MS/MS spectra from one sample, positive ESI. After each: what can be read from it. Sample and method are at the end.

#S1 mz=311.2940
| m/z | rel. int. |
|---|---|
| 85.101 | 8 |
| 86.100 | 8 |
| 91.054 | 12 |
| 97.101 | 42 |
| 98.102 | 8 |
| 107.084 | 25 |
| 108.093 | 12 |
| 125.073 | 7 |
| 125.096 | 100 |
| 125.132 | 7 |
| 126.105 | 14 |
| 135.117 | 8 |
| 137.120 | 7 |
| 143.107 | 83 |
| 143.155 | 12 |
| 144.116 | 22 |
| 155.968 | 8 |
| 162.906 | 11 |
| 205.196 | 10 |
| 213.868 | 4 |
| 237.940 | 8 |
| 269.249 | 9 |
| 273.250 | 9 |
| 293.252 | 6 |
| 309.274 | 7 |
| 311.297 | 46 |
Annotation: Ion C20H39O2+, likely [M+H]+ of C20H38O2; structure open. Retention time: 456 s.
Ranked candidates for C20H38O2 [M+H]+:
0.30 dodecyl (E)-oct-3-enoate, CCCCC=CCC(=O)OCCCCCCCCCCCC
0.04 dodecyl 5-cyclopropylpentanoate, CCCCCCCCCCCCOC(=O)CCCCC1CC1
0.66 other

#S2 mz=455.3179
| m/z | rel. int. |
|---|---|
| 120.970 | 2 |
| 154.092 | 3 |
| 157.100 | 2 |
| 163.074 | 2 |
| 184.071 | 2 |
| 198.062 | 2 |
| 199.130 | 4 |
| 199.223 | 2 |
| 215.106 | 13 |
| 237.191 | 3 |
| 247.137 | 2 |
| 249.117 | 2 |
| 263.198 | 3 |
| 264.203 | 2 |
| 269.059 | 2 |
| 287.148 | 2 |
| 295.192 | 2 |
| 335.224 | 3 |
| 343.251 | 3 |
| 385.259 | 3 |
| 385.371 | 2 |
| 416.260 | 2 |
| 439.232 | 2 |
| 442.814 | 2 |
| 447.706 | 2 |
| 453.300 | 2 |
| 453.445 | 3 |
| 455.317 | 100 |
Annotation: Best ion formula, uncertain: C29H43O4+. This scan alone may not settle the call. Retention time: 456 s.

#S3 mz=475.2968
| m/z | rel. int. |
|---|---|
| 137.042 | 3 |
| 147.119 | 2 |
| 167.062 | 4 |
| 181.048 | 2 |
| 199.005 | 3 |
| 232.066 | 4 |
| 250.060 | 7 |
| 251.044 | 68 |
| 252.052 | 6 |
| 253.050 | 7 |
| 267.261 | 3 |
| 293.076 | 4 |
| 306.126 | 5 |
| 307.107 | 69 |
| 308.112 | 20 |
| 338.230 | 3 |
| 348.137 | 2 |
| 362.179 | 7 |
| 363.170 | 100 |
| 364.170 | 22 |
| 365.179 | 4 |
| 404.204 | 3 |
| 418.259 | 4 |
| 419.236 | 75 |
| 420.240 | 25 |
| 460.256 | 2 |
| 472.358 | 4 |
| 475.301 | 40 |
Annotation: Assigned ions: 419.236 C24H36O4P+, 363.170 C20H28O4P+, 307.107 C16H20O4P+. Ion C28H44O4P+, likely [M+H]+ of C28H43O4P; structure open. Class: Organic phosphoric acids and derivatives. Retention time: 458 s.
Ranked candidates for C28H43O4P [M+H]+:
0.30 bis(2,4-ditert-butylphenyl) hydrogen phosphate, CC(C)(C)c1ccc(OP(=O)(O)Oc2ccc(C(C)(C)C)cc2C(C)(C)C)c(C(C)(C)C)c1
0.07 bis(2,6-ditert-butylphenyl) hydrogen phosphate, CC(C)(C)c1cccc(C(C)(C)C)c1OP(=O)(O)Oc1c(C(C)(C)C)cccc1C(C)(C)C
0.04 CC(C)(C)CC(C)(C)c1ccc(OP(=O)(O)Oc2ccc(C(C)(C)CC(C)(C)C)cc2)cc1
0.03 bis(3,5-ditert-butylphenyl) hydrogen phosphate, CC(C)(C)c1cc(OP(=O)(O)Oc2cc(C(C)(C)C)cc(C(C)(C)C)c2)cc(C(C)(C)C)c1
0.56 other

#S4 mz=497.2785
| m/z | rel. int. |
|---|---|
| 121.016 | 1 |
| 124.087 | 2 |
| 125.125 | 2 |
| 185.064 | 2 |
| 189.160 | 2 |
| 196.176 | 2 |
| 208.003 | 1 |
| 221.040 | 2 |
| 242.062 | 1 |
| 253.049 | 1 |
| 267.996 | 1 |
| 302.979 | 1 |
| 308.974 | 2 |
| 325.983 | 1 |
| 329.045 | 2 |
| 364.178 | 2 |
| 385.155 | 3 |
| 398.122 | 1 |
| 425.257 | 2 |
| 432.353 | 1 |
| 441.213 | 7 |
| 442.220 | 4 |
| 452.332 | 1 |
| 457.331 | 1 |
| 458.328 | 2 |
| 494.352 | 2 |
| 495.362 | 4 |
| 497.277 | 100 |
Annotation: Ion formula C28H43NaO4P+; adduct and structure open. This ion alone may not settle the call. Retention time: 455 s.

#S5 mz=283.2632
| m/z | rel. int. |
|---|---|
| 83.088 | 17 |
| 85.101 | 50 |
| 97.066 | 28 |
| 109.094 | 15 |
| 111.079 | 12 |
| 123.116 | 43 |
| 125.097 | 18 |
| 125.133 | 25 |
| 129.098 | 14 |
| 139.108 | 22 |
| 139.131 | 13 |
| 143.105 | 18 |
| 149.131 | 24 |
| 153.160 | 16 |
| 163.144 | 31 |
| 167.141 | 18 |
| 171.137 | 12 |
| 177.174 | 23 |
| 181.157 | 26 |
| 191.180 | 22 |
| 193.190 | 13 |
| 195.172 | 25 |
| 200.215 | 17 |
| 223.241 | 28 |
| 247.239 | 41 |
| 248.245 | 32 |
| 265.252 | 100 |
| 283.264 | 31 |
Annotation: Ion formula C18H35O2+; adduct and structure open. Retention time: 458 s.

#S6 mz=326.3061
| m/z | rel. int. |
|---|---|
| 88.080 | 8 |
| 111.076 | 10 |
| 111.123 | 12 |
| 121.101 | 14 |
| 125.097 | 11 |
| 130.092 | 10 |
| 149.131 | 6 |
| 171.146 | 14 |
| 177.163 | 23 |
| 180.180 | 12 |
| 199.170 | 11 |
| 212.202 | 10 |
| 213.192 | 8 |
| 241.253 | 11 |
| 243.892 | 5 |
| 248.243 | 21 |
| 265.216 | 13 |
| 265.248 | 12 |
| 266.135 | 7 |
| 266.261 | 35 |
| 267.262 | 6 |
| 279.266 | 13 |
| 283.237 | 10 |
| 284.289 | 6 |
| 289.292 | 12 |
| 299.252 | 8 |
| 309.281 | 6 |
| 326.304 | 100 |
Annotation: Assigned ions: 241.253 C16H33O+, 199.170 C12H23O2+, 177.163 C13H21+, 149.131 C11H17+, 125.097 C8H13O+, 121.101 C9H13+. Ion formula C20H40NO2+; adduct and structure open. Retention time: 458 s.

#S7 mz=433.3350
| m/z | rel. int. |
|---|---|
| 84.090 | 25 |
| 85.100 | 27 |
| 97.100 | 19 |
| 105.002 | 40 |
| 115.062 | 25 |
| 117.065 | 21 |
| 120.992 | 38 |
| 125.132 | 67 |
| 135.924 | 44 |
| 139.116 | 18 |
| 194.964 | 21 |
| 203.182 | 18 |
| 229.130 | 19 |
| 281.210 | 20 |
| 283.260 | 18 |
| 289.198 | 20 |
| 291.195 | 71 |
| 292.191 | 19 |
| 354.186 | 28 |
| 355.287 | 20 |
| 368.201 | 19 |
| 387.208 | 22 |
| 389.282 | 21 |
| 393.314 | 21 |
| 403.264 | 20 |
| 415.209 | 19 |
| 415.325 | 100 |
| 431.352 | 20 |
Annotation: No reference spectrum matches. No confident formula. Neutral losses: H2O to 415.325, C6H6 to 355.287. Small ions: 125.132 C9H17+, 117.065 C4H9N2O2+, 97.100 C7H13+, 85.100 C6H13+. Retention time: 454 s.

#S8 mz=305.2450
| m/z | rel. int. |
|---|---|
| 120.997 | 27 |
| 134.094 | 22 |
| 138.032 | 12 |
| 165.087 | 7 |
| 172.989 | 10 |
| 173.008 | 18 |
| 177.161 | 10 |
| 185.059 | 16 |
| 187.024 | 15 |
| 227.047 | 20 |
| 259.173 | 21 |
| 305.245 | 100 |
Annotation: Ion formula C18H34NaO2+; adduct and structure open. This ion alone may not settle the call. Retention time: 460 s.

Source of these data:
Organism: Homo sapiens
MS platform: maXis
Dentition stage: Mixed
Extract: methanol-water (4:1)
Method: C18 reverse phase, ESI positive, maXis
Clinical group: severe dental caries
Material: saliva
Title: Children Saliva
MassIVE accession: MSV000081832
